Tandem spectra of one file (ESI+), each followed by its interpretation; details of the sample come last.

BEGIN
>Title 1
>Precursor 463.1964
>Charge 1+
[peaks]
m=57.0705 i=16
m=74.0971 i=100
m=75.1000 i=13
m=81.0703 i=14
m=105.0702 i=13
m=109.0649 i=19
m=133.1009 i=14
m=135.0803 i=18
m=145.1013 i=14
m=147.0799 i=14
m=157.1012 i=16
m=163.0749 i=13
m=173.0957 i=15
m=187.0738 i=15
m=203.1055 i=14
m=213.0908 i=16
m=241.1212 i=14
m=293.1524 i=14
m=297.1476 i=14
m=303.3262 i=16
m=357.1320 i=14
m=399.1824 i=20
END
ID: Precursor loses CH2O2 + H2O to 399.1824. Tentative composition C24H31O9+. A better scan would help confirm this. Estimated probability 0.87. Retention 5.3 min.

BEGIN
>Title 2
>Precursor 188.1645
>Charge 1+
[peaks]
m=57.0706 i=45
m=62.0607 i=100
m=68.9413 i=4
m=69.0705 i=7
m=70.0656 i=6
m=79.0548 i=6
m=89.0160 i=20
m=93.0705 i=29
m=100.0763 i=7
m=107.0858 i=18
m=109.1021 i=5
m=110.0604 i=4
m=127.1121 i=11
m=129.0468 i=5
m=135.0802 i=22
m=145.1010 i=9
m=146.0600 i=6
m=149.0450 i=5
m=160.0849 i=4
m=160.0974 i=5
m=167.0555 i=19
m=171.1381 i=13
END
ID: Precursor loses NH3 to 171.1381. Tentative composition C10H22NO2+. Another ion of the same compound would help confirm this. Estimated probability 0.61. Retention 5.7 min.

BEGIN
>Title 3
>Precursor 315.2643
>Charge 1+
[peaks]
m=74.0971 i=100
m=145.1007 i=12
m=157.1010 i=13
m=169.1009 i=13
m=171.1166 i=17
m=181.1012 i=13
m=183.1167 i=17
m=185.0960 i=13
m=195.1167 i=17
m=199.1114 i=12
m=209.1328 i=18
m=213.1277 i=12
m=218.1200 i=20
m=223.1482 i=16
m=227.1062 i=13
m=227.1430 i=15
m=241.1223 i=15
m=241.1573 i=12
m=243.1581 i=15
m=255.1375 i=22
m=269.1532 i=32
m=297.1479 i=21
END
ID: By mass alone: 74.0971 C4H12N+. Retention 5.8 min.

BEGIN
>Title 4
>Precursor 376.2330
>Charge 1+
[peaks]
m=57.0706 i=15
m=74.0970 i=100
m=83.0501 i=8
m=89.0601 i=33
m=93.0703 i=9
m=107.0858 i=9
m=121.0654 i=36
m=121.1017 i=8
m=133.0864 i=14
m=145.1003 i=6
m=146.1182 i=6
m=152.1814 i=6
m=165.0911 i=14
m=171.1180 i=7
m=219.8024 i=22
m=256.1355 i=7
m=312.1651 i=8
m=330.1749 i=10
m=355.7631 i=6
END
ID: Assigned ions: 165.0911 C10H13O2+, 133.0864 C6H13O3+, 121.0654 C8H9O+, 107.0858 C8H11+, 89.0601 C4H9O2+, 57.0706 C4H9+. Tentative composition C18H34NO7+. Estimated probability 0.87. Retention 5.9 min.

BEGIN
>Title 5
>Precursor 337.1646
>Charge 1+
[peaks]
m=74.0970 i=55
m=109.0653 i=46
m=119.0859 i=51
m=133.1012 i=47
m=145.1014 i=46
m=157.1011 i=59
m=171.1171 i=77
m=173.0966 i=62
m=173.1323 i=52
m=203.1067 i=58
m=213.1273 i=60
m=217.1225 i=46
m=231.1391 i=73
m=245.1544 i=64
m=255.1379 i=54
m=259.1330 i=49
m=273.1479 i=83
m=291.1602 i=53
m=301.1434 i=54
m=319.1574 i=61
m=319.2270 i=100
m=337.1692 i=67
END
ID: Precursor loses 2 H2O to 301.1434, CH2O2 to 291.1602, C6H12O6 to 157.1011. Fragments: 245.1544 C16H21O2+, 231.1391 C15H19O2+, 213.1273 C15H17O+, 173.0966 C12H13O+, 171.1171 C13H15+, 157.1011 C12H13+. Likely formula C18H24O6 ([M+H]+, ion C18H25O6+). Estimated probability 0.94. Retention 5.9 min.

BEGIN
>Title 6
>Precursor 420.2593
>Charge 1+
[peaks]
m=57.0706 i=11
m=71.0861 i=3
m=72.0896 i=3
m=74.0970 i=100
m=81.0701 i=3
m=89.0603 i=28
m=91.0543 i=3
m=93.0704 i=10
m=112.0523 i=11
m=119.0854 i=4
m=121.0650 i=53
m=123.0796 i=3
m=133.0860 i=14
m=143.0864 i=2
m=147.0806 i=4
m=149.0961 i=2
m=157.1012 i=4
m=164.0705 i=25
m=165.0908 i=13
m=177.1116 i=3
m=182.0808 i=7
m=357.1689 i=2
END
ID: Ion formula C20H38NO8+; adduct and structure open. Likely class: Phenol ethers. A better scan would help confirm this. Estimated probability 0.97. Retention 6.0 min.

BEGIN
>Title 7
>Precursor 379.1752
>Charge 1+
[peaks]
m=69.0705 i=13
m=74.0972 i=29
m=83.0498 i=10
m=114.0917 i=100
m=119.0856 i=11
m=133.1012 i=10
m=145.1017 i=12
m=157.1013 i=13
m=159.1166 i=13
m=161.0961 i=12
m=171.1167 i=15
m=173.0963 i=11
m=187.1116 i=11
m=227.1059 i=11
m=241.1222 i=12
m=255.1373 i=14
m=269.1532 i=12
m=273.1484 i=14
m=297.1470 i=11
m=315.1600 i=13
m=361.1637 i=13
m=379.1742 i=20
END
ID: Precursor loses CH2O2 + H2O to 315.1600. Fragment formulas: 273.1484 C17H21O3+, 171.1167 C13H15+. Tentative composition C20H27O7+. Retention 6.4 min.

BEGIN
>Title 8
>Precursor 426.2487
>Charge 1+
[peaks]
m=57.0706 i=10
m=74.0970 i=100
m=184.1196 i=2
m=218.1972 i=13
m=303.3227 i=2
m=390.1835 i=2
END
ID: By mass alone: 74.0970 C4H12N+. Candidate ion formulas, none certain: C22H36NO7+ 0.40. Retention 6.9 min.

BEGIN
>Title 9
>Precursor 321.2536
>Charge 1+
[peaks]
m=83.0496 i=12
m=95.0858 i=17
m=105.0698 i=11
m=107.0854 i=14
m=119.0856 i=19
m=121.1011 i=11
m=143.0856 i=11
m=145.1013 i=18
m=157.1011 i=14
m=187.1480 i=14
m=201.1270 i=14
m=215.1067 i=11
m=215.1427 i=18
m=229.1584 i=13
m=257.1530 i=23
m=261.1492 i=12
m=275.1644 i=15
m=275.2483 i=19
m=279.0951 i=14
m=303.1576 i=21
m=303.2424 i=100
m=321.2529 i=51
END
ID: Precursor loses CH2O2 to 275.2483. Assigned ions: 275.2483 C18H31N2+, 145.1013 C11H13+, 119.0856 C9H11+, 95.0858 C7H11+. Ion formula C19H33N2O2+; adduct and structure open. Retention 7.1 min.

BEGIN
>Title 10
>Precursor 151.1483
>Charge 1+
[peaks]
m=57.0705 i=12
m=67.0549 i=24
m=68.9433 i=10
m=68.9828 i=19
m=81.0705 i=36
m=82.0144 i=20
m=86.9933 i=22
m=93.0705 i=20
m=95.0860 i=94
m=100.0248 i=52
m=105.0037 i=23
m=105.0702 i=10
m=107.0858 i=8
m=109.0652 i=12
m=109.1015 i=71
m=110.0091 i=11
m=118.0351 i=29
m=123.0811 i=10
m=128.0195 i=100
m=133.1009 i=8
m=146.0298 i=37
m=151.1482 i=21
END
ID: Precursor loses C3H6 to 109.1015, C4H8 to 95.0860. Fragments: 109.1015 C8H13+, 95.0860 C7H11+, 81.0705 C6H9+, 67.0549 C5H7+. Ion formula C11H19+; adduct and structure open. Much of the strong signal is not assigned to this ion. Retention 7.1 min.

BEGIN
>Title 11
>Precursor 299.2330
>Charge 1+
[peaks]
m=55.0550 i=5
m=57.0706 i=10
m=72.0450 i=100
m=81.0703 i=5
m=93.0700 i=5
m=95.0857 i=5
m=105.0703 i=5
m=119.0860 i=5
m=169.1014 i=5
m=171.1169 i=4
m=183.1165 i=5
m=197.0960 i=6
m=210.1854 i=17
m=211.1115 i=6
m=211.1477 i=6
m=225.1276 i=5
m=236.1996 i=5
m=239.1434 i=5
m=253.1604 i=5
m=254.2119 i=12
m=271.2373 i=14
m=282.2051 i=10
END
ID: Precursor loses CH3NO to 254.2119. Fragment formulas: 254.2119 C15H28NO2+, 210.1854 C13H24NO+, 72.0450 C3H6NO+. Tentative composition C16H31N2O3+. Estimated probability 0.77. Retention 7.1 min.

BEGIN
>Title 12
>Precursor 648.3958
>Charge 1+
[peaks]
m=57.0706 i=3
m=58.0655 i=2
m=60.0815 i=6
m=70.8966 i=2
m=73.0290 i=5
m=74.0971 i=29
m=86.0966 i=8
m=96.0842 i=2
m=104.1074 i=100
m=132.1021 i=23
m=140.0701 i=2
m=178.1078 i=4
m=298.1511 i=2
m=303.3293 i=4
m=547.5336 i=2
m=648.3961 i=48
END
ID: Candidate ion formulas, none certain: C32H58NO12+ 0.81. Under C32H58NO12+: assigned ions: 178.1078 C7H16NO4+, 73.0290 C3H5O2+. Retention 7.2 min.

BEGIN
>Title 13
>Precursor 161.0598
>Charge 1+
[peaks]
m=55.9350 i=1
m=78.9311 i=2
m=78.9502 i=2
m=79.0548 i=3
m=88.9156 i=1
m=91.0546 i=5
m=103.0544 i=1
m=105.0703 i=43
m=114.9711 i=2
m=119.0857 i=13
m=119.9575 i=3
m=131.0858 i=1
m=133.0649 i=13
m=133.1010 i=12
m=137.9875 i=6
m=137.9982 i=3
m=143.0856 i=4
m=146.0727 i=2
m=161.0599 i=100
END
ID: Precursor loses CO to 133.0649. Ion formula C10H9O2+; adduct and structure open. A better scan would help confirm this. Estimated probability 0.98. Retention 7.2 min.

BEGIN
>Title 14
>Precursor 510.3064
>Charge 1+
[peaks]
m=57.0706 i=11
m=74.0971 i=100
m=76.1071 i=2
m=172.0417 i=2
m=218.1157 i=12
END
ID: By mass alone: 74.0971 C4H12N+. Candidate ion formulas, none certain: C27H44NO8+ 0.49. Retention 7.2 min.

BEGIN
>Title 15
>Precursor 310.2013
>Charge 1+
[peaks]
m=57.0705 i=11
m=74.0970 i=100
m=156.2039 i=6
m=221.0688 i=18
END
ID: Likely formula C17H27NO4 ([M+H]+, ion C17H28NO4+). Estimated probability 0.72. Retention 7.2 min.

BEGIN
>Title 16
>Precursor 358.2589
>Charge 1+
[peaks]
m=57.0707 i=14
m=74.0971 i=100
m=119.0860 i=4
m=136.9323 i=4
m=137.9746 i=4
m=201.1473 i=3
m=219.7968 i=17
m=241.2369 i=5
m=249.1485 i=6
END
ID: Tentative composition C19H36NO5+. Estimated probability 0.86. Retention 7.4 min.

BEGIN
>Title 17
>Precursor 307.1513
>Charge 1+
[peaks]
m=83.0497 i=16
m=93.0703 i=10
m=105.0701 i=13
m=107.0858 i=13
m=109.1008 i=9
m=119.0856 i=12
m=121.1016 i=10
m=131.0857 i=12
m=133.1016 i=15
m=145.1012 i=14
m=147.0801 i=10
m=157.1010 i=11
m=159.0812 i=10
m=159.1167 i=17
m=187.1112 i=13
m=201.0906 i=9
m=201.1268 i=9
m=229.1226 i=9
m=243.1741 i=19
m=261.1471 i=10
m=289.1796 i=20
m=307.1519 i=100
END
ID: Precursor loses CH2O2 to 261.1471. Likely formula C15H24O5 ([M+Na]+, ion C15H24NaO5+). Another ion of the same compound would help confirm this. Estimated probability 0.76. Retention 7.4 min.

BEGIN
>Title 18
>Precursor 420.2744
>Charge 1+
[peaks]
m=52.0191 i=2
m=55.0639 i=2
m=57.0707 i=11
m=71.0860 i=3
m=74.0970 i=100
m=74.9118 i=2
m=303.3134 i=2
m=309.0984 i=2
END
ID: By mass alone: 74.0970 C4H12N+. Candidate ion formulas, none certain: C24H38NO5+ 0.71. Retention 7.4 min.

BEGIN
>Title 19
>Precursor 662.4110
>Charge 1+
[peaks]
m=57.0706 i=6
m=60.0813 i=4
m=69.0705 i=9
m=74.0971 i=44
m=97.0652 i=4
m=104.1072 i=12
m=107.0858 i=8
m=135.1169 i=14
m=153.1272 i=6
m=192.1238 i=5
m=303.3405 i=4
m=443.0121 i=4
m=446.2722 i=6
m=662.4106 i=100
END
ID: Candidate ion formulas, none certain: C33H60NO12+ 0.77. Under C33H60NO12+: fragments: 192.1238 C8H18NO4+, 153.1272 C10H17O+, 135.1169 C10H15+, 107.0858 C8H11+, 69.0705 C5H9+, 57.0706 C4H9+. Retention 7.5 min.

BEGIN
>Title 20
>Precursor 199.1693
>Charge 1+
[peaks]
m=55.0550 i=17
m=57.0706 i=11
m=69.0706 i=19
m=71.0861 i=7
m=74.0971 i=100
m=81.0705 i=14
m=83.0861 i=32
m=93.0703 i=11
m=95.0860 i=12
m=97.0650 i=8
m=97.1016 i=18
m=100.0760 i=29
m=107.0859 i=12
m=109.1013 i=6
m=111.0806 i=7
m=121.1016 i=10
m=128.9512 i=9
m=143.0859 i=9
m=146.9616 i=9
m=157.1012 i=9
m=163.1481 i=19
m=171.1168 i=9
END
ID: Precursor loses 2 H2O to 163.1481. Peaks explained: 163.1481 C12H19+, 83.0861 C6H11+. Likely formula C12H22O2 ([M+H]+, ion C12H23O2+). Estimated probability 0.81. Retention 7.5 min.

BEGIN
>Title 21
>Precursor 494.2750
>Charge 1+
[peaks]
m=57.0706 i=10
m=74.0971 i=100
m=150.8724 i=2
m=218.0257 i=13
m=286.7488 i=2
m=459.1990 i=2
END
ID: Assigned ions: 74.0971 C4H12N+, 57.0706 C4H9+. Tentative composition C26H40NO8+. Estimated probability 0.73. Retention 7.6 min.

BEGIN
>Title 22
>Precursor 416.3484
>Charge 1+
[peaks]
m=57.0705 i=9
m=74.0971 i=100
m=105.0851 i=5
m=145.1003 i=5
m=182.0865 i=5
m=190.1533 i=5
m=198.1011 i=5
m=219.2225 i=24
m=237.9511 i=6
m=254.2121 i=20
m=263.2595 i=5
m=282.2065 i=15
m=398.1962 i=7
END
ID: By mass alone: 74.0971 C4H12N+, 57.0705 C4H9+. Candidate ion formulas, none certain: C22H46N3O4+ 0.36. Retention 7.7 min.

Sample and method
Source given for the study: environmental samples
MS platform: Q Exactive
Run details: method: LC-MS/MS positive mode, Q Exactive; material: seawater dissolved organic matter (PPL extract); setting: shipboard incubation experiment
Project: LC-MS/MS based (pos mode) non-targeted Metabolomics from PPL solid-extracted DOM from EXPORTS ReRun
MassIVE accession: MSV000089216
